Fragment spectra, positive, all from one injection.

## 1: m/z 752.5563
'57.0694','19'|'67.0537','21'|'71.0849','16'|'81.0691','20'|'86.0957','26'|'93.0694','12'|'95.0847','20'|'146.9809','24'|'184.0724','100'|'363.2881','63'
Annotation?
C43H79NO7P+; most likely C43H78NO7P as [M+H]+. No structure assigned. Likely class: Glycerophospholipids. RT 963 s.
Peak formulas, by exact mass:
  57.0694 = C4H9+
  67.0537 = C5H7+
  71.0849 = C5H11+
  81.0691 = C6H9+
  86.0957 = C5H12N+
  93.0694 = C7H9+
  95.0847 = C7H11+
  184.0724 = C5H15NO4P+

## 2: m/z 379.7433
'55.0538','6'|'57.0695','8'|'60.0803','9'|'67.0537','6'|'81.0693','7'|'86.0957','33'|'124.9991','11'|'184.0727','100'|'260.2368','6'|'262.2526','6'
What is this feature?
Small ions: 86.0957 C5H12N+, 81.0693 C6H9+, 67.0537 C5H7+, 60.0803 C3H10N+, 57.0695 C4H9+, 55.0538 C4H7+. RT 968 s.

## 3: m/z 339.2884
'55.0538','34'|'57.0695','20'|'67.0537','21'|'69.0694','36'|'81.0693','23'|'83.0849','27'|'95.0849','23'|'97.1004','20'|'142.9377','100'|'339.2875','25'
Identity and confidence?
The ion is C21H39O3+. May be an in-source fragment. RT 970 s.
Peak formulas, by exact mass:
  55.0538 = C4H7+
  57.0695 = C4H9+
  67.0537 = C5H7+
  69.0694 = C5H9+
  81.0693 = C6H9+
  83.0849 = C6H11+
  95.0849 = C7H11+
  97.1004 = C7H13+
  339.2875 = C21H39O3+ precursor

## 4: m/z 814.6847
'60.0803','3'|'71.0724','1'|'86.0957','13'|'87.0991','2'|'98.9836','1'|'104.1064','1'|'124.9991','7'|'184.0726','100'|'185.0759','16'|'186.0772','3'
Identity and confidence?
Lipid SM 42:2;O2 (C47H93N2O6P, [M+H]+); chains and positions are not fixed. The selected precursor is its M+1 isotope peak. RT 972 s.

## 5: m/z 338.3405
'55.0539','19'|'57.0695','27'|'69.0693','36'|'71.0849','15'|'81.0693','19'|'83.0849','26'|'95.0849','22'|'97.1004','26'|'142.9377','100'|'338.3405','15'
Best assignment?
The ion is C22H44NO+. RT 975 s.
Peak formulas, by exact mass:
  55.0539 = C4H7+
  57.0695 = C4H9+
  69.0693 = C5H9+
  71.0849 = C5H11+
  81.0693 = C6H9+
  83.0849 = C6H11+
  95.0849 = C7H11+
  97.1004 = C7H13+
  338.3405 = C22H44NO+ precursor

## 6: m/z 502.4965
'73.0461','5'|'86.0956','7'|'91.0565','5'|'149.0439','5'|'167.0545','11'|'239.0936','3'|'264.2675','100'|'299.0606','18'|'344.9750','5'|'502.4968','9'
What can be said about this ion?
Tentatively the lipid Cer 34:1;O2 (C34H67NO3, [M+H-2H2O]+). RT 977 s.
Peak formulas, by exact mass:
  86.0956 = C5H12N+
  264.2675 = C18H34N+
  502.4968 = C34H64NO+ precursor

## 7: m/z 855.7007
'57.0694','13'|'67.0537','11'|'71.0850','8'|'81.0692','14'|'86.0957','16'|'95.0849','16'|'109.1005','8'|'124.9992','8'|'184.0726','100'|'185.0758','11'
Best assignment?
Tentatively the lipid PC O-42:3 (C50H96NO7P, [M+H]+). The selected precursor is its M+1 isotope peak. RT 978 s.

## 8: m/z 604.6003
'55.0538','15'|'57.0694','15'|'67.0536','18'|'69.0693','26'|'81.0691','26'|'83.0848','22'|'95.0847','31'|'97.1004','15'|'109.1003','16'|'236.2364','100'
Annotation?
Likely the lipid Cer 40:1;O2 (C40H79NO3, [M+H-H2O]+). RT 983 s.
Peak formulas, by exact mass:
  55.0538 = C4H7+
  57.0694 = C4H9+
  67.0536 = C5H7+
  69.0693 = C5H9+
  81.0691 = C6H9+
  83.0848 = C6H11+
  95.0847 = C7H11+
  97.1004 = C7H13+
  109.1003 = C8H13+
  236.2364 = C16H30N+

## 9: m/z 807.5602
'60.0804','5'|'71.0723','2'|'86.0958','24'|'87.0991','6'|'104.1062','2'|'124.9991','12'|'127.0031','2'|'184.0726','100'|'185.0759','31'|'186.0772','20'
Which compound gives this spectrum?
Small ions: 86.0958 C5H12N+, 60.0804 C3H10N+. RT 983 s.

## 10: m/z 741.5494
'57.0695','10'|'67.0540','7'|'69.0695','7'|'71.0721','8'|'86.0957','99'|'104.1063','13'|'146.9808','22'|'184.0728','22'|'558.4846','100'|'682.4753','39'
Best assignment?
C39H79N2NaO7P+; most likely C39H79N2O7P as [M+Na]+. No structure assigned. Likely class: Sphingolipids. RT 989 s.
Peak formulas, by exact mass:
  57.0695 = C4H9+
  67.0540 = C5H7+
  69.0695 = C5H9+
  86.0957 = C5H12N+
  104.1063 = C5H14NO+
  146.9808 = C2H5NaO4P+
  558.4846 = C36H64NO3+
  682.4753 = C36H70NNaO7P+ loss of C3H9N

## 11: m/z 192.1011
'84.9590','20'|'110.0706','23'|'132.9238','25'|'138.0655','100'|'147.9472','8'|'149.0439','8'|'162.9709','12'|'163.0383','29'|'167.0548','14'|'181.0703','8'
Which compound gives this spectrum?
Tentative composition C11H14NO2+. The call may need more than this one scan. Some main peaks are unassigned, so the spectrum may be mixed. RT 992 s.

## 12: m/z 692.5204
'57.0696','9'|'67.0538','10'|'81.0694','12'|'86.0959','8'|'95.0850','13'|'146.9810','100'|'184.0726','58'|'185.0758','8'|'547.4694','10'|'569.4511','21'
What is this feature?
Tentative composition C37H75NO8P+. RT 994 s.
Peak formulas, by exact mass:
  57.0696 = C4H9+
  67.0538 = C5H7+
  81.0694 = C6H9+
  86.0959 = C5H12N+
  95.0850 = C7H11+
  184.0726 = C5H15NO4P+
  547.4694 = C35H63O4+
  569.4511 = C30H66O7P+

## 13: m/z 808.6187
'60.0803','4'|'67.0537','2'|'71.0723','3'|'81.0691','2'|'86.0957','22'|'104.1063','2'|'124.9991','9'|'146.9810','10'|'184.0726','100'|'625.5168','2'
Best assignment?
Tentative composition C47H87NO7P+. RT 997 s.
Peak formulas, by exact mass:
  86.0957 = C5H12N+
  124.9991 = C2H6O4P+
  184.0726 = C5H15NO4P+

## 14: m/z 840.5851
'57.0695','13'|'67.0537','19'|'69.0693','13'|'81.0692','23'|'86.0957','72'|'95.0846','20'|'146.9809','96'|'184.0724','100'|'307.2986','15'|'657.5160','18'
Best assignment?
Tentative composition C48H84NNaO7P+. Likely class: Glycerophospholipids. RT 998 s.
Peak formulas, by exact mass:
  57.0695 = C4H9+
  67.0537 = C5H7+
  69.0693 = C5H9+
  81.0692 = C6H9+
  86.0957 = C5H12N+
  95.0846 = C7H11+
  146.9809 = C2H5NaO4P+

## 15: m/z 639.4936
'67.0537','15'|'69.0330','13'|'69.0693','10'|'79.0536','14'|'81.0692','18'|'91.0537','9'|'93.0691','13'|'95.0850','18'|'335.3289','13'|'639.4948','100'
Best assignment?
Tentative composition C39H68NaO5+. Another ion of the same compound would help confirm this. RT 1003 s.
Peak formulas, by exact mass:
  67.0537 = C5H7+
  69.0330 = C4H5O+
  69.0693 = C5H9+
  79.0536 = C6H7+
  81.0692 = C6H9+
  91.0537 = C7H7+
  93.0691 = C7H9+
  95.0850 = C7H11+
  335.3289 = C23H43O+
  639.4948 = C39H68NaO5+ precursor

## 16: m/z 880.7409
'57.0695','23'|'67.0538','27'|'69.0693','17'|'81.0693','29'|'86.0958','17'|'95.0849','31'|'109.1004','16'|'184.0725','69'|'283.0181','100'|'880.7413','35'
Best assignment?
Small ions: 109.1004 C8H13+, 95.0849 C7H11+, 86.0958 C5H12N+, 81.0693 C6H9+, 69.0693 C5H9+, 67.0538 C5H7+, 57.0695 C4H9+. RT 1003 s.

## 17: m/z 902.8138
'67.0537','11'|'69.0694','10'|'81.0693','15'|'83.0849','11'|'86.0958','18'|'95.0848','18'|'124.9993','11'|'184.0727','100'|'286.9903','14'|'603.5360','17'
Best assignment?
Small ions: 95.0848 C7H11+, 86.0958 C5H12N+, 83.0849 C6H11+, 81.0693 C6H9+, 69.0694 C5H9+, 67.0537 C5H7+. RT 1004 s.

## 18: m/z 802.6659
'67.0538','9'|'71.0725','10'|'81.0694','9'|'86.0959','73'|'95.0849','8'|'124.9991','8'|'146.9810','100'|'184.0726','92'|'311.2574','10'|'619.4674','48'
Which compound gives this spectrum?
Tentative composition C46H93NO7P+. The call may need more than this one scan. RT 1005 s.
Peak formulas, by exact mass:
  67.0538 = C5H7+
  81.0694 = C6H9+
  86.0959 = C5H12N+
  95.0849 = C7H11+
  124.9991 = C2H6O4P+
  184.0726 = C5H15NO4P+

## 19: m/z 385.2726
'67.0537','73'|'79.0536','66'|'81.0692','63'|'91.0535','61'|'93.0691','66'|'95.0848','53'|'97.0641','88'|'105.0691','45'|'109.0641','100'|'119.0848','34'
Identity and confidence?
Small ions: 119.0848 C9H11+, 109.0641 C7H9O+, 105.0691 C8H9+, 97.0641 C6H9O+, 95.0848 C7H11+, 93.0691 C7H9+, 91.0535 C7H7+, 81.0692 C6H9+, 79.0536 C6H7+, 67.0537 C5H7+. Commonly read as 91.0535 (benzyl or tropylium), though other structures fit. RT 1006 s.

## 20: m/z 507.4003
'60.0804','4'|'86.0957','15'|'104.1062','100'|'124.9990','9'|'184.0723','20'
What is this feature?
Small ions: 104.1062 C5H14NO+, 86.0957 C5H12N+. Commonly read as 104.1062 (choline), though other structures fit. RT 1007 s.

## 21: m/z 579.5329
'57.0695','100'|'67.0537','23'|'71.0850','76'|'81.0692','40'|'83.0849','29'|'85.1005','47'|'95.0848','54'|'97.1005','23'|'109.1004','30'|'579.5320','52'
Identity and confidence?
C37H71O4+; most likely C37H72O5 as [M+H-H2O]+. No structure assigned. RT 1011 s.
Peak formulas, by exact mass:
  57.0695 = C4H9+
  67.0537 = C5H7+
  71.0850 = C5H11+
  81.0692 = C6H9+
  83.0849 = C6H11+
  85.1005 = C6H13+
  95.0848 = C7H11+
  97.1005 = C7H13+
  109.1004 = C8H13+
  579.5320 = C37H71O4+ precursor

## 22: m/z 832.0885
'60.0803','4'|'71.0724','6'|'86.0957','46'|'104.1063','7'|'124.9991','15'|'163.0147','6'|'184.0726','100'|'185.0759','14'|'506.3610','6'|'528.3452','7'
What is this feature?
Small ions: 104.1063 C5H14NO+, 86.0957 C5H12N+. RT 1012 s.

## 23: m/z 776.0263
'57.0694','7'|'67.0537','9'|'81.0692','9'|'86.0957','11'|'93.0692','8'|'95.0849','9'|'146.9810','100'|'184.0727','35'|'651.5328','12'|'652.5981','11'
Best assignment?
Small ions: 95.0849 C7H11+, 93.0692 C7H9+, 86.0957 C5H12N+, 81.0692 C6H9+, 67.0537 C5H7+, 57.0694 C4H9+. RT 1013 s.

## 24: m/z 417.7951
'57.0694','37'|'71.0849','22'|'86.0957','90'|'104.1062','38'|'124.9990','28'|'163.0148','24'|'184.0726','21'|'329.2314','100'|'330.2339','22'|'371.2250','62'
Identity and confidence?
Small ions: 104.1062 C5H14NO+, 86.0957 C5H12N+, 71.0849 C5H11+, 57.0694 C4H9+. Commonly read as 104.1062 (choline), though other structures fit. RT 1014 s.

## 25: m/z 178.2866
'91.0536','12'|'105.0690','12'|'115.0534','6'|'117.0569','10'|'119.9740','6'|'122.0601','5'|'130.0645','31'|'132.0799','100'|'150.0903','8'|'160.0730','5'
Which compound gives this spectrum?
No annotation. RT 1015 s.

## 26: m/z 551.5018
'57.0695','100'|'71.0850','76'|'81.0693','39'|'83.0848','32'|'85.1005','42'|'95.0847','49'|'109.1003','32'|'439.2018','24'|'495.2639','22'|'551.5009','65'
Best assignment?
Small ions: 109.1003 C8H13+, 95.0847 C7H11+, 85.1005 C6H13+, 83.0848 C6H11+, 81.0693 C6H9+, 71.0850 C5H11+, 57.0695 C4H9+. RT 1016 s.

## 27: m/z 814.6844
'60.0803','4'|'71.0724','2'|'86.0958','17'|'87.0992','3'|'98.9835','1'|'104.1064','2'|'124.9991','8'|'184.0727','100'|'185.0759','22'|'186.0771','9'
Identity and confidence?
Lipid SM 42:2;O2 (C47H93N2O6P, [M+H]+); chains and positions are not fixed. The selected precursor is its M+1 isotope peak. RT 1018 s.

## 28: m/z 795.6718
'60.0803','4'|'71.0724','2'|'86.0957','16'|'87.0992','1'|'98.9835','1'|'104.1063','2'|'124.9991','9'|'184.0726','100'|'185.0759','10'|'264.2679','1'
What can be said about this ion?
Tentatively the lipid SM 42:2;O2 (C47H93N2O6P, [M+H-H2O]+). Another ion of the same compound would help confirm this. RT 1020 s.
Peak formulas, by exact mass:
  86.0957 = C5H12N+
  124.9991 = C2H6O4P+
  184.0726 = C5H15NO4P+

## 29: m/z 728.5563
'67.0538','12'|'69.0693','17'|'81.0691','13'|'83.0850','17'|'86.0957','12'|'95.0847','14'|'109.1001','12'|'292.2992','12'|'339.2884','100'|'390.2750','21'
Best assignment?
The ion is C41H79NO7P+. RT 1022 s.

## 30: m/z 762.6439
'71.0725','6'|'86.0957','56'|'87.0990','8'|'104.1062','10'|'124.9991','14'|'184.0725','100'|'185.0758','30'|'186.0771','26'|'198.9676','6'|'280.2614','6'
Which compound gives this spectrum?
Small ions: 104.1062 C5H14NO+, 86.0957 C5H12N+. RT 1023 s.

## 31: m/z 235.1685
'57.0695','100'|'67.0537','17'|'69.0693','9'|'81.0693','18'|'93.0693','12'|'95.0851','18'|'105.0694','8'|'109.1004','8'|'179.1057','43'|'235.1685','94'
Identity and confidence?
[M+H]+ of C15H22O2; a weak lead is 3,5-Ditert-butyl-4-hydroxybenzaldehyde, CC(C)(C)c1cc(C=O)cc(C(C)(C)C)c1O or something close to it. RT 1028 s.
Peak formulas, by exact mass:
  57.0695 = C4H9+
  67.0537 = C5H7+
  69.0693 = C5H9+
  81.0693 = C6H9+
  93.0693 = C7H9+
  95.0851 = C7H11+
  105.0694 = C8H9+
  109.1004 = C8H13+
  179.1057 = C11H15O2+ loss of C4H8
  235.1685 = C15H23O2+ precursor
Chance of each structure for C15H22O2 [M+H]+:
  3,5-Ditert-butyl-4-hydroxybenzaldehyde, CC(C)(C)c1cc(C=O)cc(C(C)(C)C)c1O, p=26%
  3,5-Di-tert-butylsalicylaldehyde, CC(C)(C)c1cc(C=O)c(O)c(C(C)(C)C)c1, p=12%
  none of these, p=62%

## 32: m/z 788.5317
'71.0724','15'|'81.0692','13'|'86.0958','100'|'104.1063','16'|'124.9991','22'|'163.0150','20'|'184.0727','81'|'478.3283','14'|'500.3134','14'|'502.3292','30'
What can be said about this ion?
Small ions: 104.1063 C5H14NO+, 86.0958 C5H12N+, 81.0692 C6H9+. Commonly read as 104.1063 (choline), though other structures fit. RT 1037 s.

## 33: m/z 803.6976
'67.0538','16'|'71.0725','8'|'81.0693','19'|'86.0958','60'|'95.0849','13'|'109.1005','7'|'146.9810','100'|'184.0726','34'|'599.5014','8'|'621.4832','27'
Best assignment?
The ion is C46H96N2O6P+. This scan alone may not settle the call. RT 1037 s.
Peak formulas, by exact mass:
  67.0538 = C5H7+
  81.0693 = C6H9+
  86.0958 = C5H12N+
  95.0849 = C7H11+
  109.1005 = C8H13+
  184.0726 = C5H15NO4P+

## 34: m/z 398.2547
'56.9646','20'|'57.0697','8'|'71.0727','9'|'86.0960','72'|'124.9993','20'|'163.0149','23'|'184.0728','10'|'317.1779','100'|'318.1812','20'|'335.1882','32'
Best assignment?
Small ions: 86.0960 C5H12N+, 57.0697 C4H9+. RT 1040 s.

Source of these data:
Organism or sample type: Homo sapiens
Mass spectrometer: Orbitrap Fusion Lumos
Group: suite 2 material C
Extract: cold ethanol protein precipitation
Material: plasma (NIST RM 8231 suite)
Method: C18 HSS T3, positive mode
Data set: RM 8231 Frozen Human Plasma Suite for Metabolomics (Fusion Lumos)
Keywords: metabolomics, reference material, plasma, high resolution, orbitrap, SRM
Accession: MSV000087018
